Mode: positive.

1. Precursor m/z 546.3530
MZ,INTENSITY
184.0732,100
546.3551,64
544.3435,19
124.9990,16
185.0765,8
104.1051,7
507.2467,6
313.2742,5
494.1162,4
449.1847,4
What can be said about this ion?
Likely formula C28H52NO7P ([M+H]+, ion C28H53NO7P+). (p = 0.82). Retention time: 8.4 min.
Fragment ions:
124.9990 C2H6O4P+
184.0732 C5H15NO4P+
313.2742 C19H37O3+
546.3551 C28H53NO7P+ precursor

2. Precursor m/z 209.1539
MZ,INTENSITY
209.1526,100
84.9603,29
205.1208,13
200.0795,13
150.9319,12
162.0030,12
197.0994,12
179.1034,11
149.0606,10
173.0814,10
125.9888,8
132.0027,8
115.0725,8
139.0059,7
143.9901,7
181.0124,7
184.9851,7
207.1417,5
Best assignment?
Tentative composition C13H21O2+. The call may need more than this one scan. Retention time: 7.0 min.

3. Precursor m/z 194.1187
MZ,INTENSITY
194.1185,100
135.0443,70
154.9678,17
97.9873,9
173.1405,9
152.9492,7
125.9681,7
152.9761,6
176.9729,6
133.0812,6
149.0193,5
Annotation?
Tentative composition C11H16NO2+. A better scan would help confirm this. (p = 0.81). Retention time: 8.0 min.
Fragment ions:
135.0443 C8H7O2+ (C3H9N lost)
194.1185 C11H16NO2+ precursor

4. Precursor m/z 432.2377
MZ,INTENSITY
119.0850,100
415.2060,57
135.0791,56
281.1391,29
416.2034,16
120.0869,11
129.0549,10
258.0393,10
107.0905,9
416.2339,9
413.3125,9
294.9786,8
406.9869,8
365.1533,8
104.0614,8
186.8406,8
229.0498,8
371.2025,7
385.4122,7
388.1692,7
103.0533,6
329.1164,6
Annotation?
Composition C24H34NO6+; not identified further. Retention time: 7.6 min.

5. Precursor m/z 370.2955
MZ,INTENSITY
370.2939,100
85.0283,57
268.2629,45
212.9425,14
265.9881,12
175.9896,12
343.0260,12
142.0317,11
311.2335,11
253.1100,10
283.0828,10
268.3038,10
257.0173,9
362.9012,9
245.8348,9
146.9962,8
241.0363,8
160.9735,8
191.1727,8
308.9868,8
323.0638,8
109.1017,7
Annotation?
Tentative composition C21H40NO4+. Retention time: 7.6 min.

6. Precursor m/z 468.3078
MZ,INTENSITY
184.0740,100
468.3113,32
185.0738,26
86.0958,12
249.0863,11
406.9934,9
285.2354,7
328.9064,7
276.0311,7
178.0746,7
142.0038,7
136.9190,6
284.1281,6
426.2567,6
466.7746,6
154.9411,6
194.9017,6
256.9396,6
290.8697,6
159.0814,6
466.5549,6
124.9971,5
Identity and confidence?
Tentative composition C22H47NO7P+. (p = 0.87). Retention time: 7.6 min.
Fragment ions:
86.0958 C5H12N+
159.0814 C11H11O+
184.0740 C5H15NO4P+
468.3113 C22H47NO7P+ precursor

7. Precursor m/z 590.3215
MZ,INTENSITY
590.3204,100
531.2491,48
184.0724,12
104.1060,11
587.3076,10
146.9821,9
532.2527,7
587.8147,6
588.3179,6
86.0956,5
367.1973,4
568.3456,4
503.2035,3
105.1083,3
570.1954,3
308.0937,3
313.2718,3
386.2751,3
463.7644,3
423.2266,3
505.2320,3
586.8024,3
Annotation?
Probably LPC 22:6, C30H50NO7P, as [M+Na]+. (p = 0.77). Retention time: 8.3 min.
Fragment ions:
86.0956 C5H12N+
104.1060 C5H14NO+
146.9821 C2H5NaO4P+
313.2718 C19H37O3+
505.2320 C25H39NaO7P+ (C5H11N lost)
531.2491 C27H41NaO7P+ (C3H9N lost)

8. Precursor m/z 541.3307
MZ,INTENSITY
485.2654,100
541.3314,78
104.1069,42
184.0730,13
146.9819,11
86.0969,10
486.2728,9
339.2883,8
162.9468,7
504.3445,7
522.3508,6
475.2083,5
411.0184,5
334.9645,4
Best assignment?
No formula scored well. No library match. Retention time: 8.7 min.

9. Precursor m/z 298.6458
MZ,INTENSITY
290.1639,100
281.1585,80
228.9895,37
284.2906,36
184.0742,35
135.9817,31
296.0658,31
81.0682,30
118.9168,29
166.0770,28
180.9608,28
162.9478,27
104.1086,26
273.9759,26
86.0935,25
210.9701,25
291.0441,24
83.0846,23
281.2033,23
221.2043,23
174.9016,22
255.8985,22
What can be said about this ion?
No formula scored well. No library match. Retention time: 8.7 min.

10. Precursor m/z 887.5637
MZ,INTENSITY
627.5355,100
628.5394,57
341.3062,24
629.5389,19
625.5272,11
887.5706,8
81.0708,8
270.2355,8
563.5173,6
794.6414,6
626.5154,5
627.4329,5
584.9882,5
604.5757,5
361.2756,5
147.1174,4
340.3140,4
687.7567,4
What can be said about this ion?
Probably PI 38:4, C47H83O13P, as [M+H]+. (p = 0.75). Retention time: 8.6 min.
Fragment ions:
81.0708 C6H9+
147.1174 C11H15+
341.3062 C21H41O3+
361.2756 C23H37O3+
627.5355 C41H71O4+
628.5394 C41H72O4+•
887.5706 C47H84O13P+ precursor

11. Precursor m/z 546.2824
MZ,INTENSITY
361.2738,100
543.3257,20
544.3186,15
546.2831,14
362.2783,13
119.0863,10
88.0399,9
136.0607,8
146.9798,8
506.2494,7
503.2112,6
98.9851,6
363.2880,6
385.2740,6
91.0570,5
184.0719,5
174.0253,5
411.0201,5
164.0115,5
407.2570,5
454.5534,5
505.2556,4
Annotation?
Tentative composition C26H45NO9P+. (p = 0.75). Retention time: 8.1 min.
Fragment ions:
88.0399 C3H6NO2+
98.9851 H4O4P+
119.0863 C9H11+
136.0607 C4H10NO4+
164.0115 C4H7NO4P+
361.2738 C23H37O3+
363.2880 C23H39O3+
407.2570 C20H40O6P+
505.2556 C24H42O9P+ (C2H3N lost)
506.2494 C23H41NO9P+ (C3H4 lost)
546.2831 C26H45NO9P+ precursor

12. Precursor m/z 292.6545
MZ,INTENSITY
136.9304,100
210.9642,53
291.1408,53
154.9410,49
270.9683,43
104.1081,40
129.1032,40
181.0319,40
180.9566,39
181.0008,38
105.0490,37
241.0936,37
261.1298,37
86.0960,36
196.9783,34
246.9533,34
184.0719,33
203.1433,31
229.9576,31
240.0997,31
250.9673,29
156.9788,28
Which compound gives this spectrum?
No formula scored well. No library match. Retention time: 8.5 min.

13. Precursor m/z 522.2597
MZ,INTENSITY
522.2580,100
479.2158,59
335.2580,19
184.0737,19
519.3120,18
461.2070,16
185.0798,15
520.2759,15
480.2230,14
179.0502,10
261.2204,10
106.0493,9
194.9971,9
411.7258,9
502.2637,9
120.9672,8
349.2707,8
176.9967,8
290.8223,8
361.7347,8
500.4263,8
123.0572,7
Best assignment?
A weak lead: LPE 20:5, C25H42NO7P, [M+Na]+. This ion alone may not settle the call. (p = 0.60). Retention time: 7.8 min.
Fragment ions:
106.0493 C3H8NO3+
179.0502 C13H7O+
349.2707 C20H38NaO3+
461.2070 C23H35NaO6P+ (C2H7NO lost)
479.2158 C23H37NaO7P+ (C2H5N lost)
480.2230 C23H38NaO7P+•
522.2580 C25H42NNaO7P+ precursor

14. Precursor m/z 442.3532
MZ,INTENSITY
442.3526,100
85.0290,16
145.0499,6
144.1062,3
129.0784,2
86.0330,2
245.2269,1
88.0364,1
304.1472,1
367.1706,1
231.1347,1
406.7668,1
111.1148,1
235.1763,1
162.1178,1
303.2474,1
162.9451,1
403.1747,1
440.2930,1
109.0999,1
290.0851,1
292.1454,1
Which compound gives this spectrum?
Tentative composition C25H48NO5+. (p = 0.61). Retention time: 8.2 min.
Fragment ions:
85.0290 C4H5O2+
145.0499 C6H9O4+
442.3526 C25H48NO5+ precursor

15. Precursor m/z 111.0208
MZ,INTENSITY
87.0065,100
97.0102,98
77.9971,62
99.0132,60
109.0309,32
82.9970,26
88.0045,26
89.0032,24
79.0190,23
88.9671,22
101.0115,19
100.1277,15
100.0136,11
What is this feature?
No formula scored well. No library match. Retention time: 7.2 min.

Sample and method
Sample origin: Mus musculus
MS platform: maXis
This injection: health: autism spectrum disorder model
Data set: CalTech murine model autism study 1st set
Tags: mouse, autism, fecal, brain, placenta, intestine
